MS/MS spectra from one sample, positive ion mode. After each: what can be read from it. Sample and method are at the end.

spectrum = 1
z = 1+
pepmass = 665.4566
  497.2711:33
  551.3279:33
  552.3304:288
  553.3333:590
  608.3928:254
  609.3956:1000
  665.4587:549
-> Best ion formula, uncertain: C42H64O4P+. What was isolated is the M+2 isotope of that ion. tR 3677 s.

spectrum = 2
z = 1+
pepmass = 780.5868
  361.2525:211 <C26H33O+>
  389.3267:155
  390.2875:37
  392.2865:374
  420.2842:1000 <C21H43NO5P+>
  639.6069:55 <C44H79O2+>
  762.6207:201
-> Best ion formula, uncertain: C45H83NO7P+. (p = 0.60). tR 3704 s.

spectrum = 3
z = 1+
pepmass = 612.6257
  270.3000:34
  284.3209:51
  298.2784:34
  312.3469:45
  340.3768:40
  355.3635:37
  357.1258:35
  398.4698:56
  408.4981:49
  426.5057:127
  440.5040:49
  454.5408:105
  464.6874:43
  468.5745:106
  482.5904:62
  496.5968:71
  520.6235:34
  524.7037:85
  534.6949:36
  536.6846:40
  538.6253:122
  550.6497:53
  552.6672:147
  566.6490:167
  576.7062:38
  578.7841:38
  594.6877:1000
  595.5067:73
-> Reads as inorganic or metal-containing ion. (p = 0.65). tR 3708 s.

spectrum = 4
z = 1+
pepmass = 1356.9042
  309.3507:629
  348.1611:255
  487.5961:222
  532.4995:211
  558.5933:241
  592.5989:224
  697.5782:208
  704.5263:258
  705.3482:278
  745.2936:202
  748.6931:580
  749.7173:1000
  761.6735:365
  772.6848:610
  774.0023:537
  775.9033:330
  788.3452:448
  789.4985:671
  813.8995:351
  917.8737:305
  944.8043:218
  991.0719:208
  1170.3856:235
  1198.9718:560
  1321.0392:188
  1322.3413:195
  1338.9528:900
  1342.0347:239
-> Best ion formula, uncertain: C68H130N3O23+. Another ion of the same compound would help confirm this. Some main peaks are unassigned, so the spectrum may be mixed. tR 3686 s.

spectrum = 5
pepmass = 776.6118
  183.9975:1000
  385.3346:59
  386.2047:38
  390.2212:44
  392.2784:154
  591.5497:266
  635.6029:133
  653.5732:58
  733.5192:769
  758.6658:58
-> Best ion formula, uncertain: C43H87NO8P+. Some main peaks are unassigned, so the spectrum may be mixed. tR 3632 s.

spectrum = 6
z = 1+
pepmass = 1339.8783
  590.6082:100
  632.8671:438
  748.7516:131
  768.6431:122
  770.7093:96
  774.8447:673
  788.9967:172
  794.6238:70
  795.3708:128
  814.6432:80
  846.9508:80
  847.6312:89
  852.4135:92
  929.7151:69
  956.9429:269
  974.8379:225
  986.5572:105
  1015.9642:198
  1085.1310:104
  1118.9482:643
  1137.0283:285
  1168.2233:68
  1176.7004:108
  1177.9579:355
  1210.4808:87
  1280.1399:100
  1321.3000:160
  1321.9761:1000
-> Best ion formula, uncertain: C68H127N2O23+. Another ion of the same compound would help confirm this. Some main peaks are unassigned, so the spectrum may be mixed. tR 3680 s.

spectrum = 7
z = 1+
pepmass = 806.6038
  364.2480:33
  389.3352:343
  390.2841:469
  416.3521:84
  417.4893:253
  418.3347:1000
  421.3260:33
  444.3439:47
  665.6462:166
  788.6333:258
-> The ion is C47H85NO7P+. A better scan would help confirm this. tR 3658 s.

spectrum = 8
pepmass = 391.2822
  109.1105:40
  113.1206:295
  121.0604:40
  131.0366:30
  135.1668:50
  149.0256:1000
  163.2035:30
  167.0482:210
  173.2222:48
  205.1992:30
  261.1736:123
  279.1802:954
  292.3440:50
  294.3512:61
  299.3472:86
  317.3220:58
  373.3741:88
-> Best ion formula, uncertain: C24H39O4+. Some main peaks are unassigned, so the spectrum may be mixed. tR 3629 s.

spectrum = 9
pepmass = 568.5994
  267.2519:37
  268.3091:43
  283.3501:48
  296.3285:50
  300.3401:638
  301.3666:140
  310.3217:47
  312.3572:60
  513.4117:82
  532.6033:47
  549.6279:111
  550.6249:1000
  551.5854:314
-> Best ion formula, uncertain: C37H78NO2+. A better scan would help confirm this. tR 3663 s.

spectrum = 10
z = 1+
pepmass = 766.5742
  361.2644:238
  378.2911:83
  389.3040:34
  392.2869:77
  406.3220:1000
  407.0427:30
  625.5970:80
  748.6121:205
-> The ion is C44H81NO7P+. Class: Glycerophospholipids. A better scan would help confirm this. (p = 0.95). tR 3637 s.

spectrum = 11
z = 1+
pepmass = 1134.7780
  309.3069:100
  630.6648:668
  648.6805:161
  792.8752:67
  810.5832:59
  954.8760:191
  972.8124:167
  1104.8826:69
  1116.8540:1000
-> Best ion formula, uncertain: C60H112NO18+. A better scan would help confirm this. Some main peaks are unassigned, so the spectrum may be mixed. tR 3635 s.

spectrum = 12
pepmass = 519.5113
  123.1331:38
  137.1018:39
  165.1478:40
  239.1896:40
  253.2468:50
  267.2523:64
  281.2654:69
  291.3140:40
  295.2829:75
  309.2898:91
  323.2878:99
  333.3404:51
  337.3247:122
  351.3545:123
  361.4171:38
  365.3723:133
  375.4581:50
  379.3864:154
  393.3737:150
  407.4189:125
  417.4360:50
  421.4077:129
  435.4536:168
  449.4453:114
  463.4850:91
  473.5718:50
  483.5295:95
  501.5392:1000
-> Best ion formula, uncertain: C35H67O2+. A better scan would help confirm this. Some main peaks are unassigned, so the spectrum may be mixed. tR 3675 s.

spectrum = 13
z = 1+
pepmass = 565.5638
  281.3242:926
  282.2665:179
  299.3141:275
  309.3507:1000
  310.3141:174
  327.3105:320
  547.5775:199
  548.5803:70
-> The ion is C36H73N2O2+. A better scan would help confirm this. tR 3667 s.

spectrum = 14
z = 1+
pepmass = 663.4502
  495.2645:114 <C30H40O4P+>
  551.3270:750 <C34H48O4P+>
  607.3893:1000 <C38H56O4P+ (loss of C4H8)>
  663.4515:459 <C42H64O4P+ (precursor)>
-> [M+H]+ of C42H63O4P, probably Tris(2,4-di-tert-butylphenyl)phosphate, CC(C)(C)c1ccc(OP(=O)(Oc2ccc(C(C)(C)C)cc2C(C)(C)C)Oc2ccc(C(C)(C)C)cc2C(C)(C)C)c(C(C)(C)C)c1. Class: Organic phosphoric acids and derivatives. (p = 0.78). tR 3676 s.
Structure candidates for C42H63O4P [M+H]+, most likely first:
78% Tris(2,4-di-tert-butylphenyl)phosphate, CC(C)(C)c1ccc(OP(=O)(Oc2ccc(C(C)(C)C)cc2C(C)(C)C)Oc2ccc(C(C)(C)C)cc2C(C)(C)C)c(C(C)(C)C)c1
22% none of these

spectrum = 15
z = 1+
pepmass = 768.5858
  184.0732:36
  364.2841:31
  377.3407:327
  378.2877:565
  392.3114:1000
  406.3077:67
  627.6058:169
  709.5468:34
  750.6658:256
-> The ion is C44H83NO7P+. A better scan would help confirm this. tR 3706 s.

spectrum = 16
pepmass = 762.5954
  184.0423:1000
  185.0414:51
  294.2654:124
  577.5553:187 <C38H73O3+>
  620.6002:32
  621.5823:280 <C40H77O4+>
  638.6422:39
-> Best ion formula, uncertain: C42H85NO8P+. A better scan would help confirm this. (p = 0.59). tR 3650 s.

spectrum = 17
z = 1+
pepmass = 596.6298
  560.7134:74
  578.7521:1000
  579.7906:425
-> Best ion formula, uncertain: C39H82NO2+. A better scan would help confirm this. tR 3695 s.

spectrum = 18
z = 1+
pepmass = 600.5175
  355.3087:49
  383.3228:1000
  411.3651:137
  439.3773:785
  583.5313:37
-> The ion is C35H70NO6+. tR 3652 s.

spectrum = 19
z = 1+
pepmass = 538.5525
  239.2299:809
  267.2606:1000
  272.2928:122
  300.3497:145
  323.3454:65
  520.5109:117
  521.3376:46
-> The ion is C35H72NO2+. A better scan would help confirm this. Some main peaks are unassigned, so the spectrum may be mixed. tR 3645 s.

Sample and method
Species: Homo sapiens
Acquired on: LTQ Orbitrap Velos
Sample metadata: material: primary human microvascular endothelial cells; extract: MPLEx chloroform phase (lipids); treatment: icMERS-CoV infection; method: lipidomics, positive mode, HSS T3 column, LTQ Orbitrap Velos; time: 12 h
Data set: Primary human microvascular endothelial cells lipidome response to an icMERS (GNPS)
